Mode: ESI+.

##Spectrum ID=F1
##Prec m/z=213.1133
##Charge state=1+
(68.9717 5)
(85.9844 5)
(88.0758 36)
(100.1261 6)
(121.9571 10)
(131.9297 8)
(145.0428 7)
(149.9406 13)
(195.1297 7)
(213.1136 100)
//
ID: Best ion formula, uncertain: C12H13N4+. This ion alone may not settle the call. RT 536 s.

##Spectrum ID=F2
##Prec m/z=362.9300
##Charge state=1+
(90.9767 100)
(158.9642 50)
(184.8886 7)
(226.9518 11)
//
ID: Probably not a sample metabolite as such: salt cluster ion, C2H9O10SNa6+. (p = 0.97). RT 536 s.

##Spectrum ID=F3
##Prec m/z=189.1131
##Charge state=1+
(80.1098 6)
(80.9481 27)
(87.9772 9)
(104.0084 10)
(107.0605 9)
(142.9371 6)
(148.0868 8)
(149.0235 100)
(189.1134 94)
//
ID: Best ion formula, uncertain: C10H13N4+. Much of the strong signal is not assigned to this ion. RT 542 s.

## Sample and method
Source: Rattus norvegicus
Acquired on: Q Exactive
Preparation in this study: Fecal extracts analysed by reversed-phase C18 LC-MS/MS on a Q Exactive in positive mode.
Run details: material: feces; treatment: prebiotic diet; setting: chronic disruption of rhythms
Title: ONR Primary - Rat - fecal
